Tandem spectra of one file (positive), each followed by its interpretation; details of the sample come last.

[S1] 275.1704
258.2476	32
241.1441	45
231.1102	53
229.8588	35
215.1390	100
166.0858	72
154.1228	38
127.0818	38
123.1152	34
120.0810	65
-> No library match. Formula: undetermined. Elutes at 158 s.

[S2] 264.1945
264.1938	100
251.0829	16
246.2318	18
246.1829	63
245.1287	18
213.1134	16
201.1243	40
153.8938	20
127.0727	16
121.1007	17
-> The ion is C16H26NO2+. A better scan would help confirm this. Much of the strong signal is not assigned to this ion. Elutes at 156 s.

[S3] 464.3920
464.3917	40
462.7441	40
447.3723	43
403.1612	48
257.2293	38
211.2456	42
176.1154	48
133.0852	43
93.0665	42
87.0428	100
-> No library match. Formula: undetermined. Fragments with one fitting formula: 87.0428 C4H7O2+. Elutes at 513 s.

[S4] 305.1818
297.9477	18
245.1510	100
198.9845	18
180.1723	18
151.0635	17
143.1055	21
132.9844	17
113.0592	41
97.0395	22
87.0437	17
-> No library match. Formula: undetermined. Fragments with one fitting formula: 97.0395 C4H5N2O+, 87.0437 C4H7O2+. Elutes at 243 s.

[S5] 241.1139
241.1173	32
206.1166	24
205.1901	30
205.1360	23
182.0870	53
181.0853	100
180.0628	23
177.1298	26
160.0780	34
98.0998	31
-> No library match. Formula: undetermined. Neutral losses: HCl to 205.1360. Elutes at 134 s.

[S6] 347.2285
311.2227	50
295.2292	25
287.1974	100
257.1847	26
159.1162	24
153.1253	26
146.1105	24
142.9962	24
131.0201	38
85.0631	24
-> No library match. Formula: undetermined. Fragments with one fitting formula: 142.9962 C5H3O5+. Elutes at 269 s.

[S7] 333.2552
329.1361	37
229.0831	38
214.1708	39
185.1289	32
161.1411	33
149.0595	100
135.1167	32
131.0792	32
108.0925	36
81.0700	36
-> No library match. Formula: undetermined. Fragments with one fitting formula: 135.1167 C10H15+, 81.0700 C6H9+. Elutes at 313 s.

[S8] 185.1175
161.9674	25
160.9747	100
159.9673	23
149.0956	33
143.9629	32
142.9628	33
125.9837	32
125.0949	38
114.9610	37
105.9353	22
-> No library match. Formula: undetermined. Neutral losses: 2 H2O to 149.0956, C2H4O2 to 125.0949. Elutes at 61 s.

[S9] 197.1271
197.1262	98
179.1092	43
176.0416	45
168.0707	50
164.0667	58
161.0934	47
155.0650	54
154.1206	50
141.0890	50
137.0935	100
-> Tentative composition C10H17N2O2+. This ion alone may not settle the call. Much of the strong signal is not assigned to this ion. Elutes at 159 s.

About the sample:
Source: Homo sapiens
Instrument: maXis
Treatment: personal products resumed
Time: week 8
Material: skin swab, Arm
Method: C18 positive ESI, maXis Q-TOF
Clinical group: healthy
Project: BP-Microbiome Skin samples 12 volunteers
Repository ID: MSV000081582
